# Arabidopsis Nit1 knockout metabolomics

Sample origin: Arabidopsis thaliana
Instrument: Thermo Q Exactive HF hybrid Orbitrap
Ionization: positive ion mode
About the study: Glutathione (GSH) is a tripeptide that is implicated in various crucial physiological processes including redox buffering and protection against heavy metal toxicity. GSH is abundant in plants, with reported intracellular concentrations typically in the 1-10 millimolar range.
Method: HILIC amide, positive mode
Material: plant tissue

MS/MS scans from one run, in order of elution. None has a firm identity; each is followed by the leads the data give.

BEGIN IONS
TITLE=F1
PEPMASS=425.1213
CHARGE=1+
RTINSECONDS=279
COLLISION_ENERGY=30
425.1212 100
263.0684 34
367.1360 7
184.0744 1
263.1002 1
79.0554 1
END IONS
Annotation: Precursor loses C6H10O5 to 263.0684. Composition C21H22NaO8+; not identified further. A better scan would help confirm this.

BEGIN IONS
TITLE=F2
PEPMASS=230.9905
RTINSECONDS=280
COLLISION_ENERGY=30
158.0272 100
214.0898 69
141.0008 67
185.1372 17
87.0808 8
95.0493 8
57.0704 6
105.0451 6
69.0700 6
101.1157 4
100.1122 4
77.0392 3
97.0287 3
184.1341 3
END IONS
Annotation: Unassigned. The spectrum may be mixed.

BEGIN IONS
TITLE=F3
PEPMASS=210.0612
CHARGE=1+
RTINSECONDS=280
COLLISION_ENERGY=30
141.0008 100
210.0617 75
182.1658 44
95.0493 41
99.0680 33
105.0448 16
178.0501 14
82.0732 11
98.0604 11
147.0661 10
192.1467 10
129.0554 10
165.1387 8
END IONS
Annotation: Unassigned.

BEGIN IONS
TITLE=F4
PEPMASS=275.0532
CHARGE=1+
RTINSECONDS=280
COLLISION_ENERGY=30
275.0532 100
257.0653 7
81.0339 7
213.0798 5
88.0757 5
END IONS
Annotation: Composition C9H16KO7+; not identified further. This ion alone may not settle the call.

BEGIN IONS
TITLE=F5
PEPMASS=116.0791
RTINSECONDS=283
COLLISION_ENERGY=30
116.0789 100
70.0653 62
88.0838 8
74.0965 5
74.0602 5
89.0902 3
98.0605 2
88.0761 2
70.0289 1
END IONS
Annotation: Precursor loses CO to 88.0838.

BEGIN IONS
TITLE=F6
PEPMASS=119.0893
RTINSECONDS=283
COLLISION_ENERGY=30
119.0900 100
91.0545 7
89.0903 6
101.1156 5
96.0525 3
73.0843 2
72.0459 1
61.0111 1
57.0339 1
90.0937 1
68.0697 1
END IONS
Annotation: Unknown. The spectrum may be mixed.

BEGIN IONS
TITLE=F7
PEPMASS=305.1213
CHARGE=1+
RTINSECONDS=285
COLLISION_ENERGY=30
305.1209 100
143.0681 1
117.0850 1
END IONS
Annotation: Precursor loses C6H10O5 to 143.0681. Tentative composition C11H22NaO8+.

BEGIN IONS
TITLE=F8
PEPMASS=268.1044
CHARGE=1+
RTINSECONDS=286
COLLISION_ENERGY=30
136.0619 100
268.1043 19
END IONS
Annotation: Precursor loses C5H8O4 to 136.0619. [M+H]+ of C10H13N5O4; best candidate, uncertain: Adenosine, Nc1ncnc2c1ncn2C1OC(CO)C(O)C1O. A better scan would help confirm this.
Structure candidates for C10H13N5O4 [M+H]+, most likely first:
  0.68 Adenosine, Nc1ncnc2c1ncn2C1OC(CO)C(O)C1O
  0.32 none of these

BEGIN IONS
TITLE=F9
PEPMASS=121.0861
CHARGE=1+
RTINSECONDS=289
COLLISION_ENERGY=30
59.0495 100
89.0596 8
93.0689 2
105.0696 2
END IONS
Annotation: Main product ions: 89.0596 C4H9O2+, 59.0495 C3H7O+. [M+H]+ of C5H12O3; best candidate, uncertain: 2-(2-Methoxyethoxy)ethanol, COCCOCCO.
Structure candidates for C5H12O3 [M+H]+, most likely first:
  0.64 2-(2-Methoxyethoxy)ethanol, COCCOCCO
  0.36 none of these

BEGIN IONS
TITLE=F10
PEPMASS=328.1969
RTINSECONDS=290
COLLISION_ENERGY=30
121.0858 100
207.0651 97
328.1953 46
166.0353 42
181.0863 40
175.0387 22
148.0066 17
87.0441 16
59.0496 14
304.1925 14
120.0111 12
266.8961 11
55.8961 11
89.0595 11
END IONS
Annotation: Fragments with one fitting formula: 121.0858 C5H13O3+, 89.0595 C4H9O2+, 87.0441 C4H7O2+, 59.0496 C3H7O+.

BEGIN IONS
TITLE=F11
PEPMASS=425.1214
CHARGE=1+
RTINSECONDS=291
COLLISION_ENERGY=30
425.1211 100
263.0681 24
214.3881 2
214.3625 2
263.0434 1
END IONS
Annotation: Precursor loses C6H10O5 to 263.0681. Ion C18H26KO9+, likely [M+K]+ of C18H26O9; structure open. This ion alone may not settle the call.

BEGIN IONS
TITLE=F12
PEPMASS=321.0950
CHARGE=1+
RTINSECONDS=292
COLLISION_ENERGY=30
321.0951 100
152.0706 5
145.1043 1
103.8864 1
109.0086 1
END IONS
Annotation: Composition C11H22KO8+; not identified further. This ion alone may not settle the call.

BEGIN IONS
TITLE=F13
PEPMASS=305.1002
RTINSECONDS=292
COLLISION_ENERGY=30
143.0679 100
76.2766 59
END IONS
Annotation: Composition C11H22KO7+; not identified further. This ion alone may not settle the call.

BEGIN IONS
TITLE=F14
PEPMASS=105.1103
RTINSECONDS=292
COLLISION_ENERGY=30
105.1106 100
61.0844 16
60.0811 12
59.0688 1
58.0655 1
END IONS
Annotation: Tentative composition C5H14NO+. The selected precursor is its M+1 isotope peak.

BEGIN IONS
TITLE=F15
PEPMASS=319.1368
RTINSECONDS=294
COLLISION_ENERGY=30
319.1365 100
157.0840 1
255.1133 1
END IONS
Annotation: Precursor loses C6H10O5 to 157.0840. Composition C12H24NaO8+; not identified further. A better scan would help confirm this.

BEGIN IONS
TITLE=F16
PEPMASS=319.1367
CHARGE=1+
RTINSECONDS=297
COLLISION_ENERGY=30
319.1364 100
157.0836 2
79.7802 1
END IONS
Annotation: Precursor loses C6H10O5 to 157.0836. Composition C12H24NaO8+; not identified further. A better scan would help confirm this.

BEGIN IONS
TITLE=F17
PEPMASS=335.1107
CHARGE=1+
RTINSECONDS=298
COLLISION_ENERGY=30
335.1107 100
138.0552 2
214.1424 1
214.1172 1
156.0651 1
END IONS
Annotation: Composition C12H24KO8+; not identified further. This ion alone may not settle the call.

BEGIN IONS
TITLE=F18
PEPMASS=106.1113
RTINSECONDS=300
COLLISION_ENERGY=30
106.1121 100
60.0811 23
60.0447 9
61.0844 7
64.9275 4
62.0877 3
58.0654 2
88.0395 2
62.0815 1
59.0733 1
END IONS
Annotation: Fragments with one fitting formula: 60.0811 C3H10N+.

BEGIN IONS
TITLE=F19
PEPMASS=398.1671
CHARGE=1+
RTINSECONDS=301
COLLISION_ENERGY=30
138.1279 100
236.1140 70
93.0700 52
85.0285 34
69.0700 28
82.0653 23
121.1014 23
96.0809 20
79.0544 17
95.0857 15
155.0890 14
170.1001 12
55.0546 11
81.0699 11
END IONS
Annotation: Precursor loses C6H10O5 to 236.1140. Peaks explained: 138.1279 C9H16N+, 93.0700 C7H9+, 85.0285 C4H5O2+, 69.0700 C5H9+. Tentatively 8-methylthiooctylglucosinolate, CSCCCCCCCCC(=NO)SC1OC(CO)C(O)C(O)C1O or a related isomer (C16H31NO6S2, [M+H]+).
Structure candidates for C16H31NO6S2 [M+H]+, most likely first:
  0.32 8-methylthiooctylglucosinolate, CSCCCCCCCCC(=NO)SC1OC(CO)C(O)C(O)C1O
  0.68 none of these

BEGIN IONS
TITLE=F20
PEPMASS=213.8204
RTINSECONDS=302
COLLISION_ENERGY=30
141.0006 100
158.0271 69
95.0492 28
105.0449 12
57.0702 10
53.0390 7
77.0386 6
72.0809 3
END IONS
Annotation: Unknown.

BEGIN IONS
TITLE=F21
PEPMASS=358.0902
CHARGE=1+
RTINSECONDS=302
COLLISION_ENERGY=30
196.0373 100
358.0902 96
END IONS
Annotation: Precursor loses C6H10O5 to 196.0373. Ion C13H21KNO8+, likely [M+K]+ of C13H21NO8; structure open. This ion alone may not settle the call.

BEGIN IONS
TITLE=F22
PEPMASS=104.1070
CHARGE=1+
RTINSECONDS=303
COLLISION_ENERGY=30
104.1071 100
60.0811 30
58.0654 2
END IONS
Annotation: Peaks explained: 60.0811 C3H10N+, 58.0654 C3H8N+. [M]+ of C5H14NO: Choline, C[N+](C)(C)CCO. Likely class: Organonitrogen compounds.
Structure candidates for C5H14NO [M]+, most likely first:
  0.93 Choline, C[N+](C)(C)CCO
  0.07 none of these

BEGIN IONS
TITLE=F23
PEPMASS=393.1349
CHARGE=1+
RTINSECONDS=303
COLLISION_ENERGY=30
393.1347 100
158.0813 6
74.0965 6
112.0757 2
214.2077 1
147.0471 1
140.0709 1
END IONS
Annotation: Tentative composition C15H30KO7S+. This ion alone may not settle the call.

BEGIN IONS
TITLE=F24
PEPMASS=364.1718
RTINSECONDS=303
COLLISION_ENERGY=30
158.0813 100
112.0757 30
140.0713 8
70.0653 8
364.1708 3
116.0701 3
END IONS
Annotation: Candidate ion formulas, none certain: C14H26N3O8+, score 0.87. Top candidate: [M+H]+ of C14H25N3O8. Under C14H26N3O8+: main product ions: 158.0813 C7H12NO3+, 140.0713 C7H10NO2+, 112.0757 C6H10NO+.

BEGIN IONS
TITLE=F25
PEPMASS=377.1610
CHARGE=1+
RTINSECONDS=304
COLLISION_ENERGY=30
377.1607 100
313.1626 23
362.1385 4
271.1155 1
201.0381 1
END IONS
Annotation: Ion C15H30NaO7S+, likely [M+Na]+ of C15H30O7S; structure open. This ion alone may not settle the call.

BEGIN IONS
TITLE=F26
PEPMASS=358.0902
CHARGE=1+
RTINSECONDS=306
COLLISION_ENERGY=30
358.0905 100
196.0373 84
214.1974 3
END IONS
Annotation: Precursor loses C6H10O5 to 196.0373. Ion C13H21KNO8+, likely [M+K]+ of C13H21NO8; structure open. This ion alone may not settle the call.

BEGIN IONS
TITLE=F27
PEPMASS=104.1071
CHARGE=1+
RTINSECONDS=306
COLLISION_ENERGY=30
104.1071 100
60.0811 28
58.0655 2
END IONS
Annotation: Fragments: 60.0811 C3H10N+, 58.0655 C3H8N+. [M]+ of C5H14NO: Choline, C[N+](C)(C)CCO.
Structure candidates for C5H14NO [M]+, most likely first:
  0.93 Choline, C[N+](C)(C)CCO
  0.07 none of these

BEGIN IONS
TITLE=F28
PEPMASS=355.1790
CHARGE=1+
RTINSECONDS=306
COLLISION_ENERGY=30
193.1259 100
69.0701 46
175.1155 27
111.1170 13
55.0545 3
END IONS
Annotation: Precursor loses C6H10O5 to 193.1259, C6H12O6 to 175.1155. Peaks explained: 193.1259 C9H21O2S+, 175.1155 C9H19OS+, 111.1170 C8H15+, 69.0701 C5H9+. Ion C15H31O7S+, likely [M+H]+ of C15H30O7S; structure open.
Structure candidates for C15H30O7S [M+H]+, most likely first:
  0.18 C[S+]([O-])CCCCCCCCOC1OC(CO)C(O)C(O)C1O (in silico)
  0.82 none of these

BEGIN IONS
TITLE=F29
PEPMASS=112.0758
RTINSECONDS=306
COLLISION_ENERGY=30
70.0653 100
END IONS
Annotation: Precursor loses C2H2O to 70.0653. Ion C6H10NO+, likely [M+H]+ of C6H9NO; structure open. A better scan would help confirm this.
Structure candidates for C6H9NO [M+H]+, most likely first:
  0.31 Cc1nc(C)c(C)o1
  0.69 none of these
